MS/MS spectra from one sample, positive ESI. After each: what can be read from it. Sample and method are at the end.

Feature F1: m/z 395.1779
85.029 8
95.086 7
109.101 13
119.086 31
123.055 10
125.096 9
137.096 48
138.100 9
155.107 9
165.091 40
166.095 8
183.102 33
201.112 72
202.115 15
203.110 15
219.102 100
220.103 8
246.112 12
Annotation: Small ions: 155.107 C9H15O2+, 137.096 C9H13O+, 125.096 C8H13O+, 123.055 C6H7N2O+, 119.086 C9H11+, 109.101 C8H13+, 95.086 C7H11+, 85.029 C4H5O2+. No formula scored well. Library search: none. RT 148 s.

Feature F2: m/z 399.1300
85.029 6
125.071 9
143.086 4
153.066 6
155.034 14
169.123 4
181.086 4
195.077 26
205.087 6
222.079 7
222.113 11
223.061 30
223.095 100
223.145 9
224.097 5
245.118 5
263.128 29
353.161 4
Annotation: Small ions: 125.071 C6H9N2O+, 85.029 C4H5O2+. Tentative formulas, best first: C19H19N4O6+ (89% of fragment height). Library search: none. RT 148 s.

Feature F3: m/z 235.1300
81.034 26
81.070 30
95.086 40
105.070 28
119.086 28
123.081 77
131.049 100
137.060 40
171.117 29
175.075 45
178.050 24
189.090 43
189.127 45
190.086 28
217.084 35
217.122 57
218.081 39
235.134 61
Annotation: Small ions: 123.081 C8H11O+, 95.086 C7H11+, 81.070 C6H9+, 81.034 C5H5O+. No formula scored well. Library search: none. RT 149 s.

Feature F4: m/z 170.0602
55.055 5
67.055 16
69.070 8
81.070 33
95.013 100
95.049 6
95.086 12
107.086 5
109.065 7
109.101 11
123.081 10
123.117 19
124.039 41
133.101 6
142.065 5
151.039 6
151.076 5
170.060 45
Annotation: The ion is C11H8NO+. This scan alone may not settle the call. Some main peaks are unassigned, so the spectrum may be mixed. RT 149 s.

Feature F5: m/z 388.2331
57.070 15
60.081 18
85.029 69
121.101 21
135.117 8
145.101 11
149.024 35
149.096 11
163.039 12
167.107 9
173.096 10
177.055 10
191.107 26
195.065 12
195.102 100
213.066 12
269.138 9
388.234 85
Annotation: Ion formula probably C19H34NO7+. Class: Fatty Acyls. RT 150 s.
Annotated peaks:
57.070 = C4H9+
60.081 = C3H10N+
85.029 = C4H5O2+
121.101 = C9H13+
135.117 = C10H15+
145.101 = C11H13+
149.024 = C8H5O3+
149.096 = C10H13O+
163.039 = C9H7O3+
167.107 = C10H15O2+
173.096 = C12H13O+
177.055 = C10H9O3+
191.107 = C12H15O2+ (loss of C7H19NO5)
195.065 = C10H11O4+ (loss of C9H23NO3)
195.102 = C11H15O3+ (loss of C8H19NO4)
269.138 = C14H21O5+ (loss of C5H13NO2)
388.234 = C19H34NO7+ (precursor)

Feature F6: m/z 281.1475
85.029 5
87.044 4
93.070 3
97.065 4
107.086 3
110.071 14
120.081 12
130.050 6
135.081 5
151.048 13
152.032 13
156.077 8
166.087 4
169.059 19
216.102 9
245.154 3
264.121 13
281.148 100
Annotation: Likely Gln-C7:0, CCCCCCC(=O)NC(CCC(N)=O)C(=O)O or a close isomer (C12H22N2O4, [M+Na]+). Class: Carboxylic acids and derivatives. RT 150 s.
Annotated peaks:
85.029 = C4H5O2+ (loss of C8H17N2NaO2)
87.044 = C4H7O2+ (loss of C8H15N2NaO2)
93.070 = C7H9+ (loss of C5H13N2NaO4)
97.065 = C6H9O+ (loss of C6H13N2NaO3)
107.086 = C8H11+ (loss of C4H11N2NaO4)
120.081 = C8H10N+ (loss of C4H12NNaO4)
130.050 = C5H8NO3+ (loss of C7H14NNaO)
135.081 = C9H11O+ (loss of C3H11N2NaO3)
151.048 = C5H8N2NaO2+ (loss of C7H14O2)
152.032 = C5H7NNaO3+ (loss of C7H15NO)
166.087 = C9H12NO2+ (loss of C3H10NNaO2)
169.059 = C5H10N2NaO3+ (loss of C7H12O)
264.121 = C12H19NNaO4+ (loss of NH3)
281.148 = C12H22N2NaO4+ (precursor)

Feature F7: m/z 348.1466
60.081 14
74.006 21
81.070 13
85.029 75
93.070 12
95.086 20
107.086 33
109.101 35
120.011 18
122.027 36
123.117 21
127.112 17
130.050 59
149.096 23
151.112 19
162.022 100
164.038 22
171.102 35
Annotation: C15H26NO6S+; most likely C15H25NO6S as [M+H]+. No structure assigned. This scan alone may not settle the call. RT 151 s.
Annotated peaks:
60.081 = C3H10N+
74.006 = C2H4NS+
81.070 = C6H9+
85.029 = C4H5O2+
93.070 = C7H9+
95.086 = C7H11+
107.086 = C8H11+
109.101 = C8H13+
120.011 = C3H6NO2S+
122.027 = C3H8NO2S+
123.117 = C9H15+
127.112 = C8H15O+
130.050 = C5H8NO3+
149.096 = C10H13O+ (loss of C5H13NO5S)
151.112 = C10H15O+ (loss of C5H11NO5S)
162.022 = C5H8NO3S+ (loss of C10H18O3)
164.038 = C5H10NO3S+ (loss of C10H16O3)
171.102 = C9H15O3+ (loss of C6H11NO3S)

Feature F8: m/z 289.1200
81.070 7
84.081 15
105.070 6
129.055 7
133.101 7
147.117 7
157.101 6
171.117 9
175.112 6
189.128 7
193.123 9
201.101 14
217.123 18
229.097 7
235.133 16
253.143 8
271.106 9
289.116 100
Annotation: Precursor loses HCl to 253.143. Small ions: 171.117 C13H15+, 157.101 C12H13+, 147.117 C11H15+, 133.101 C10H13+, 129.055 C6H9O3+, 105.070 C8H9+, 84.081 C5H10N+, 81.070 C6H9+. Often a marker: 84.081 (lysine or pipecolate immonium); isomers are possible. No formula scored well. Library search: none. RT 151 s.

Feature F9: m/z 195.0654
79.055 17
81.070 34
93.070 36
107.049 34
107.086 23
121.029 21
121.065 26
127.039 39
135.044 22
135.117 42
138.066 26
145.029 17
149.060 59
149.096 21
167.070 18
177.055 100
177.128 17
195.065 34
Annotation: C10H11O4+; most likely C10H10O4 as [M+H]+. No structure assigned. RT 152 s.
Candidates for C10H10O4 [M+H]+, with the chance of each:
IsoFerulic acid, COc1ccc(C=CC(=O)O)cc1O (0.20)
Deca-4,6,8-triyne-1,1,2,3-tetraol, CC#CC#CC#CC(O)C(O)C(O)O (0.07)
2,7-dihydroxy-2,4-dimethyl-3(2H)-benzofuranone, Cc1ccc(O)c2c1C(=O)C(C)(O)O2 (0.05)
3-(4-hydroxyphenyl)-2-methoxyprop-2-enoic acid, COC(=Cc1ccc(O)cc1)C(=O)O (0.04)
2-(furan-2-yl)-4-methoxy-2,3-dihydropyran-6-one, COC1=CC(=O)OC(c2ccco2)C1 (0.03)
something else (0.61)
Annotated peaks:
79.055 = C6H7+ (loss of C4H4O4)
81.070 = C6H9+ (loss of C4H2O4)
93.070 = C7H9+ (loss of C3H2O4)
107.049 = C7H7O+ (loss of C3H4O3)
107.086 = C8H11+ (loss of C2O4)
121.029 = C7H5O2+ (loss of C3H6O2)
121.065 = C8H9O+ (loss of C2H2O3)
127.039 = C6H7O3+ (loss of C4H4O)
135.044 = C8H7O2+ (loss of C2H4O2)
145.029 = C9H5O2+ (loss of CH6O2)
149.060 = C9H9O2+ (loss of CH2O2)
167.070 = C9H11O3+ (loss of CO)
177.055 = C10H9O3+ (loss of H2O)
195.065 = C10H11O4+ (precursor)

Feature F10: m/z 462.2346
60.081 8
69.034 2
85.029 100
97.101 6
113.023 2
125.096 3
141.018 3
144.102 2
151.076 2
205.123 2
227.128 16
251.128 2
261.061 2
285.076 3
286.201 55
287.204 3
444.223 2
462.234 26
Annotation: C21H36NO10+; most likely C21H35NO10 as [M+H]+. No structure assigned. Class: Fatty Acyls. RT 153 s.
Annotated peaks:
60.081 = C3H10N+
85.029 = C4H5O2+
97.101 = C7H13+
227.128 = C12H19O4+
286.201 = C15H28NO4+ (loss of C6H8O6)
462.234 = C21H36NO10+ (precursor)

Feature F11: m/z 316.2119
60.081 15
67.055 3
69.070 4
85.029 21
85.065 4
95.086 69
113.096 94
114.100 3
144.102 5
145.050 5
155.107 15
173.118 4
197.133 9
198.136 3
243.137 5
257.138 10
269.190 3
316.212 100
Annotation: C16H30NO5+; most likely C16H29NO5 as [M+H]+. No structure assigned. RT 153 s.
Annotated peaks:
60.081 = C3H10N+
85.029 = C4H5O2+
95.086 = C7H11+
113.096 = C7H13O+
144.102 = C7H14NO2+ (loss of C9H16O3)
145.050 = C6H9O4+ (loss of C10H21NO)
155.107 = C9H15O2+ (loss of C7H15NO3)
173.118 = C9H17O3+ (loss of C7H13NO2)
197.133 = C15H17+ (loss of CH13NO5)
257.138 = C13H21O5+ (loss of C3H9N)
316.212 = C16H30NO5+ (precursor)

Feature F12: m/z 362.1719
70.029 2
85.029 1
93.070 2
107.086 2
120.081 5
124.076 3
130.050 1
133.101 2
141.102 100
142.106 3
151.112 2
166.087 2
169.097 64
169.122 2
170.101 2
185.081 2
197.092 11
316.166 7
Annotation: C18H24N3O5+; most likely C18H23N3O5 as [M+H]+. No structure assigned. Class: Carboxylic acids and derivatives. RT 154 s.
Candidates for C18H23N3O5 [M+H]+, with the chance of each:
CC(C)C1N=C(O)C(CC(=O)NC(Cc2ccccc2)C(=O)O)N=C1O (in silico) (0.14)
something else (0.86)
Annotated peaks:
120.081 = C8H10N+
141.102 = C7H13N2O+
169.097 = C8H13N2O2+ (loss of C10H11NO3)
197.092 = C9H13N2O3+ (loss of C9H11NO2)
316.166 = C17H22N3O3+ (loss of CH2O2)

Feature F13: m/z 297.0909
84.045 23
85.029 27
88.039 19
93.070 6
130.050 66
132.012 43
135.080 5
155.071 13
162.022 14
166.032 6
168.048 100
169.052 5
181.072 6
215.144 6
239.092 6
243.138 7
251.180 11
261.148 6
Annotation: Precursor loses C5H7NO3 to 168.048. Small ions: 155.071 C8H11O3+, 130.050 C5H8NO3+, 93.070 C7H9+, 88.039 C3H6NO2+, 85.029 C4H5O2+, 84.045 C4H6NO+. Often a marker: 84.045 (glutamate or glutamine fragment); isomers are possible. Tentative formulas, best first: C13H17N2O4S+ (76% of fragment height). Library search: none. RT 154 s.

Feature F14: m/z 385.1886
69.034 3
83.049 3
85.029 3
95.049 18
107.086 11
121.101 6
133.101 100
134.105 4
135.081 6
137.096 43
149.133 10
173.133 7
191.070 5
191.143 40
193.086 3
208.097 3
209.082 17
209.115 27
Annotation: Small ions: 173.133 C13H17+, 149.133 C11H17+, 133.101 C10H13+, 121.101 C9H13+, 107.086 C8H11+, 95.049 C6H7O+. No formula scored well. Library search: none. RT 156 s.

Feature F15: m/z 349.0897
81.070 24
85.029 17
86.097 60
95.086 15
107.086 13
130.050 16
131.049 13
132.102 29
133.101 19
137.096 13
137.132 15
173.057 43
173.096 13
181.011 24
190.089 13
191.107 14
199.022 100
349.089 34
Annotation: Precursor loses C6H8O6 to 173.057. Small ions: 137.132 C10H17+, 137.096 C9H13O+, 133.101 C10H13+, 132.102 C6H14NO2+, 130.050 C5H8NO3+, 107.086 C8H11+, 95.086 C7H11+, 86.097 C5H12N+, 85.029 C4H5O2+, 81.070 C6H9+. Often a marker: 86.097 (leucine or isoleucine immonium); isomers are possible. No formula scored well. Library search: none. RT 156 s.

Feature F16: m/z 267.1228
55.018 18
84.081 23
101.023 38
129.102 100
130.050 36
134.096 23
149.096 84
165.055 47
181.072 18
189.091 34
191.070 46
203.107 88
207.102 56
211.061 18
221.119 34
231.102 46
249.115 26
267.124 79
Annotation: Precursor loses 2 H2O to 231.102, C4H8 to 211.061, C2H4O2 to 207.102, CH2O2 + H2O to 203.107. Small ions: 149.096 C10H13O+, 134.096 C9H12N+, 130.050 C5H8NO3+, 129.102 C6H13N2O+, 101.023 C4H5O3+, 84.081 C5H10N+, 55.018 C3H3O+. Often a marker: 84.081 (lysine or pipecolate immonium); isomers are possible. No formula scored well. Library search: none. RT 157 s.

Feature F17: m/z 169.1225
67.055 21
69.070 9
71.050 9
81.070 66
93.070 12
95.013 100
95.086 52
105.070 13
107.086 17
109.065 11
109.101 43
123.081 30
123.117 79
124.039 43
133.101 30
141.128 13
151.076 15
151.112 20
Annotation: The ion is C10H17O2+. Possibly formed in the source. RT 157 s.
Annotated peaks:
67.055 = C5H7+ (loss of C5H10O2)
69.070 = C5H9+ (loss of C5H8O2)
71.050 = C4H7O+ (loss of C6H10O)
81.070 = C6H9+ (loss of C4H8O2)
93.070 = C7H9+ (loss of C3H8O2)
95.086 = C7H11+ (loss of C3H6O2)
105.070 = C8H9+ (loss of C2H8O2)
107.086 = C8H11+ (loss of C2H6O2)
109.065 = C7H9O+ (loss of C3H8O)
109.101 = C8H13+ (loss of C2H4O2)
123.081 = C8H11O+ (loss of C2H6O)
123.117 = C9H15+ (loss of CH2O2)
133.101 = C10H13+ (loss of 2 H2O)
141.128 = C9H17O+ (loss of CO)
151.112 = C10H15O+ (loss of H2O)

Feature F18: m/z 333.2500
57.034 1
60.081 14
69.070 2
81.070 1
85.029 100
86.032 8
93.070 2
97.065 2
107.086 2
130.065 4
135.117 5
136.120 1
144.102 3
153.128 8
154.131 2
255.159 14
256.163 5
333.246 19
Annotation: Tentative formulas, best first: C15H33N4O4+ (82% of fragment height). Top candidate: [M+H]+ of C15H32N4O4. Under C15H33N4O4+: peaks explained: 153.128 C10H17O+, 135.117 C10H15+, 85.029 C4H5O2+, 60.081 C3H10N+. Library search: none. RT 158 s.

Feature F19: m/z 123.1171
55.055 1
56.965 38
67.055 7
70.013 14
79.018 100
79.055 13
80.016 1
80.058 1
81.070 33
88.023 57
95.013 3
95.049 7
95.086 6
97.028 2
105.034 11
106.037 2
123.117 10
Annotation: Ion formula probably C9H15+. Some main peaks are unassigned, so the spectrum may be mixed. RT 158 s.

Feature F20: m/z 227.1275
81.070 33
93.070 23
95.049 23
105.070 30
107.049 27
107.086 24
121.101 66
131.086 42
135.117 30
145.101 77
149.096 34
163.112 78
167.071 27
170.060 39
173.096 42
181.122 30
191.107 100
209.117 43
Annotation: Precursor loses H2O to 209.117, 2 H2O to 191.107, 3 H2O to 173.096, CH2O2 + H2O to 163.112. Small ions: 163.112 C11H15O+, 149.096 C10H13O+, 135.117 C10H15+, 121.101 C9H13+, 107.086 C8H11+, 107.049 C7H7O+, 105.070 C8H9+, 95.049 C6H7O+, 93.070 C7H9+, 81.070 C6H9+. No formula scored well. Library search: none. RT 159 s.

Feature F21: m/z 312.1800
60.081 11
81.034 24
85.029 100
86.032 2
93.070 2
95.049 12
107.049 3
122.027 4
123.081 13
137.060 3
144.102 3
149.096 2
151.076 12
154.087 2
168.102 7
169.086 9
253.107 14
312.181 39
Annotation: Ion formula probably C16H26NO5+. RT 160 s.
Annotated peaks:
60.081 = C3H10N+
81.034 = C5H5O+
85.029 = C4H5O2+
95.049 = C6H7O+
123.081 = C8H11O+ (loss of C8H15NO4)
151.076 = C9H11O2+ (loss of C7H15NO3)
168.102 = C9H14NO2+ (loss of C7H12O3)
169.086 = C9H13O3+ (loss of C7H13NO2)
253.107 = C13H17O5+ (loss of C3H9N)
312.181 = C16H26NO5+ (precursor)

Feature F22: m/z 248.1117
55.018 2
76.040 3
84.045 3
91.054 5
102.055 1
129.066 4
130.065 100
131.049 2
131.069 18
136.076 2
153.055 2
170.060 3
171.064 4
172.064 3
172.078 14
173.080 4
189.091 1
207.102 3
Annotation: C13H15N2O3+; most likely C13H14N2O3 as [M+H]+. No structure assigned. The selected precursor is its M+1 isotope peak. RT 160 s.

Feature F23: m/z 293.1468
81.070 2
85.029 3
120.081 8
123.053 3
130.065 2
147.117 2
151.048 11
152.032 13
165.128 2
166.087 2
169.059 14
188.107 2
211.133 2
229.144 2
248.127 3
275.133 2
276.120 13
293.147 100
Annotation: Tentatively the lipid FA 8:1 amide of glutamine (C13H22N2O4, [M+Na]+). RT 160 s.
Annotated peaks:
81.070 = C6H9+
85.029 = C4H5O2+
120.081 = C8H10N+ (loss of C5H12NNaO4)
123.053 = C4H8N2NaO+ (loss of C9H14O3)
130.065 = C9H8N+ (loss of C4H14NNaO4)
147.117 = C11H15+ (loss of C2H7N2NaO4)
151.048 = C5H8N2NaO2+ (loss of C8H14O2)
152.032 = C5H7NNaO3+ (loss of C8H15NO)
165.128 = C11H17O+ (loss of C2H5N2NaO3)
166.087 = C9H12NO2+ (loss of C4H10NNaO2)
169.059 = C5H10N2NaO3+ (loss of C8H12O)
188.107 = C12H14NO+ (loss of CH8NNaO3)
211.133 = C12H19O3+ (loss of CH3N2NaO)
229.144 = C12H21O4+ (loss of CHN2Na)
248.127 = C12H19NNaO3+ (loss of CH3NO)
276.120 = C13H19NNaO4+ (loss of NH3)
293.147 = C13H22N2NaO4+ (precursor)

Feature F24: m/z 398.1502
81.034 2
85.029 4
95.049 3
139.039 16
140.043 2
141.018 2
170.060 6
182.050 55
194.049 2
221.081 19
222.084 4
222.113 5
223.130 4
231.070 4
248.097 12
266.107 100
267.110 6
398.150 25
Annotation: Tentatively 2-Methylthioribosyl-trans-zeatin, CSc1nc(NCC=C(C)CO)c2ncn(C3OC(CO)C(O)C3O)c2n1 (C16H23N5O5S, [M+H]+). RT 161 s.
Candidates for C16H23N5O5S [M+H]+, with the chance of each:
2-Methylthioribosyl-trans-zeatin, CSc1nc(NCC=C(C)CO)c2ncn(C3OC(CO)C(O)C3O)c2n1 (0.67)
something else (0.33)
Annotated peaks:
139.039 = C7H7O3+
182.050 = C6H8N5S+
221.081 = C12H13O4+ (loss of C4H11N5OS)
222.113 = C12H16NO3+ (loss of C4H8N4O2S)
223.130 = C8H19N2O5+ (loss of C8H5N3S)
266.107 = C11H16N5OS+ (loss of C5H8O4)
398.150 = C16H24N5O5S+ (precursor)

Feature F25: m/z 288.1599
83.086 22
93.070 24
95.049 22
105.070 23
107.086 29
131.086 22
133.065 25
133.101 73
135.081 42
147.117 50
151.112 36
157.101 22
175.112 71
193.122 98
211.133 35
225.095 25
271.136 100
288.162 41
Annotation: Ion formula probably C17H22NO3+. This ion alone may not settle the call. RT 161 s.
Annotated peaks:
83.086 = C6H11+
93.070 = C7H9+ (loss of C10H13NO3)
95.049 = C6H7O+ (loss of C11H15NO2)
105.070 = C8H9+ (loss of C9H13NO3)
107.086 = C8H11+ (loss of C9H11NO3)
131.086 = C10H11+ (loss of C7H11NO3)
133.065 = C9H9O+ (loss of C8H13NO2)
133.101 = C10H13+ (loss of C7H9NO3)
135.081 = C9H11O+ (loss of C8H11NO2)
147.117 = C11H15+ (loss of C6H7NO3)
151.112 = C10H15O+ (loss of C7H7NO2)
157.101 = C12H13+ (loss of C5H9NO3)
175.112 = C12H15O+ (loss of C5H7NO2)
193.122 = C12H17O2+ (loss of C5H5NO)
211.133 = C12H19O3+ (loss of C5H3N)
288.162 = C17H22NO3+ (precursor)

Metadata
Source: Homo sapiens
MS platform: Q Exactive
Sample: extract: methanol; clinical group: healthy; method: C18 positive ESI, Q Exactive; material: urine
Data set: Amerindians UrbanizationGradient
Keywords: feces, urine, skin, urban
